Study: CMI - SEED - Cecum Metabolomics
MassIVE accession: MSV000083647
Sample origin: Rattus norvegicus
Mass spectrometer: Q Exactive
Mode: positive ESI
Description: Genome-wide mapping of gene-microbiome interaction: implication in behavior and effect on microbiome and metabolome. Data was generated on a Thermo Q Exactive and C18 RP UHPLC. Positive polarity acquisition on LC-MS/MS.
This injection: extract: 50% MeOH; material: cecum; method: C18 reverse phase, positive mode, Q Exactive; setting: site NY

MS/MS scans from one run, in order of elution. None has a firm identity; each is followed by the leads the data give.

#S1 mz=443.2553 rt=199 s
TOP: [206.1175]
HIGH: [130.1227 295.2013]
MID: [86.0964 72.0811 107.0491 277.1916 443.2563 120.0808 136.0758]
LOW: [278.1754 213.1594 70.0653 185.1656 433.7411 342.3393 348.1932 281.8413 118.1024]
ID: Small ions: 136.0758 C8H10NO+, 130.1227 C7H16NO+, 120.0808 C8H10N+, 107.0491 C7H7O+, 86.0964 C5H12N+, 72.0811 C4H10N+, 70.0653 C4H8N+. Formula candidates: C25H35N2O5+ (88% of fragment height).

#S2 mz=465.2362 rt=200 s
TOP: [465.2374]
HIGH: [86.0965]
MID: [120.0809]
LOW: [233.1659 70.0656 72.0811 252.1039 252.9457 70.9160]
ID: Small ions: 120.0809 C8H10N+, 86.0965 C5H12N+, 72.0811 C4H10N+, 70.0656 C4H8N+.

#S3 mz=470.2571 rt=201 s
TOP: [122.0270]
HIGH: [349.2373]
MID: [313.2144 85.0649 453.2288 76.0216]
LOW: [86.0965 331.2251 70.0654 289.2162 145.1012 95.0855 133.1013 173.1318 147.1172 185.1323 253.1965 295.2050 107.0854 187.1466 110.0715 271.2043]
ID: Ion formula probably C24H40NO6S+. Confidence 0.79.
Peak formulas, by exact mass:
- m/z 70.0654 C4H8N+
- m/z 76.0216 C2H6NS+
- m/z 85.0649 C5H9O+
- m/z 86.0965 C5H12N+
- m/z 95.0855 C7H11+
- m/z 107.0854 C8H11+
- m/z 122.0270 C3H8NO2S+
- m/z 133.1013 C10H13+
- m/z 145.1012 C11H13+
- m/z 147.1172 C11H15+
- m/z 173.1318 C13H17+
- m/z 185.1323 C14H17+
- m/z 271.2043 C19H27O+
- m/z 289.2162 C19H29O2+
- m/z 295.2050 C21H27O+
- m/z 331.2251 C21H31O3+
- m/z 349.2373 C21H33O4+
- m/z 453.2288 C24H37O6S+ (NH3 lost)

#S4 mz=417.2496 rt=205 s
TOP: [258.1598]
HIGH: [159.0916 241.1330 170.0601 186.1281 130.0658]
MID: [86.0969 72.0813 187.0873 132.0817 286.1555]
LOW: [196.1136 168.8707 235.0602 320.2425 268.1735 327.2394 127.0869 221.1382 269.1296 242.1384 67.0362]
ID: Tentatively CCC(C)C(NC(=O)C(NC(=O)C(N)Cc1c[nH]c2ccccc12)C(C)C)C(=O)O or a related isomer (C22H32N4O4, [M+H]+). Confidence 0.52.
Peak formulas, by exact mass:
- m/z 72.0813 C4H10N+
- m/z 86.0969 C5H12N+
- m/z 127.0869 C6H11N2O+
- m/z 130.0658 C9H8N+
- m/z 132.0817 C9H10N+
- m/z 159.0916 C10H11N2+
- m/z 170.0601 C11H8NO+
- m/z 186.1281 C13H16N+
- m/z 187.0873 C11H11N2O+
- m/z 241.1330 C15H17N2O+
- m/z 258.1598 C15H20N3O+
- m/z 269.1296 C16H17N2O2+
- m/z 286.1555 C16H20N3O2+
Candidates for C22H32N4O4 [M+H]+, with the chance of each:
- CCC(C)C(NC(=O)C(NC(=O)C(N)Cc1c[nH]c2ccccc12)C(C)C)C(=O)O: 0.37
- CC(C)CC(NC(=O)C(NC(=O)C(N)Cc1c[nH]c2ccccc12)C(C)C)C(=O)O: 0.17
- none of these: 0.46

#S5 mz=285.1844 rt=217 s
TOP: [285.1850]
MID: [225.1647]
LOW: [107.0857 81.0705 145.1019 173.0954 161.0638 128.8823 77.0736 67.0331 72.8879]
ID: Ion formula probably C19H25O2+. Confidence 0.90.
Peak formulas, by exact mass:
- m/z 81.0705 C6H9+
- m/z 107.0857 C8H11+
- m/z 145.1019 C11H13+
- m/z 173.0954 C12H13O+
- m/z 225.1647 C17H21+ (C2H4O2 lost)
- m/z 285.1850 precursor

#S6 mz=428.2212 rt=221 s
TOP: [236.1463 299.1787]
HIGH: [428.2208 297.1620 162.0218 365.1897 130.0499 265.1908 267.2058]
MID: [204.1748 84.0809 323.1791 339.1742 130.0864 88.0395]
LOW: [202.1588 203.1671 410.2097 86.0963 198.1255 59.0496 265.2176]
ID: Ion formula probably C20H34N3O5S+. Class: Carboxylic acids and derivatives. Confidence 0.64.
Peak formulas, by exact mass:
- m/z 59.0496 C3H7O+
- m/z 84.0809 C5H10N+
- m/z 86.0963 C5H12N+
- m/z 88.0395 C3H6NO2+
- m/z 130.0499 C5H8NO3+
- m/z 130.0864 C6H12NO2+
- m/z 162.0218 C5H8NO3S+
- m/z 202.1588 C14H20N+
- m/z 204.1748 C14H22N+
- m/z 236.1463 C14H22NS+
- m/z 265.1908 C15H25N2O2+
- m/z 265.2176 C17H29O2+
- m/z 267.2058 C15H27N2O2+
- m/z 297.1620 C15H25N2O2S+
- m/z 299.1787 C15H27N2O2S+
- m/z 323.1791 C17H27N2O2S+
- m/z 339.1742 C17H27N2O3S+ (C3H7NO2 lost)
- m/z 365.1897 C19H29N2O3S+ (CH5NO2 lost)
- m/z 410.2097 C20H32N3O4S+ (H2O lost)
- m/z 428.2208 precursor

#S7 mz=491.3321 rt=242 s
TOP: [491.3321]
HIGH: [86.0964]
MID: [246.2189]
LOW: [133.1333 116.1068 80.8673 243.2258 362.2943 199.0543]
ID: Small ions: 133.1333 C6H17N2O+, 86.0964 C5H12N+. Formula candidates: C24H47N2O8+ (80% of fragment height).

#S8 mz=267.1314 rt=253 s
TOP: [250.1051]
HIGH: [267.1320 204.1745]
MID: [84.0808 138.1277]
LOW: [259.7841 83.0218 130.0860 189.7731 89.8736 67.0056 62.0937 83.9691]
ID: Ion C11H20N2NaO4+, likely [M+Na]+ of C11H20N2O4; structure open. Confidence 0.84.
Peak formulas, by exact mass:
- m/z 84.0808 C5H10N+
- m/z 130.0860 C6H12NO2+
- m/z 138.1277 C9H16N+
- m/z 250.1051 C11H17NNaO4+ (NH3 lost)
- m/z 267.1320 precursor
Candidates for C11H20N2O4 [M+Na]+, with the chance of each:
- 10-(carbamoylamino)-10-oxodecanoic acid, NC(=O)NC(=O)CCCCCCCCC(=O)O: 0.07
- 2-(carbamoylcarbamoyl)-2-ethyl-3-methylhexanoic acid, CCCC(C)C(CC)(C(=O)O)C(=O)NC(N)=O: 0.04
- none of these: 0.89
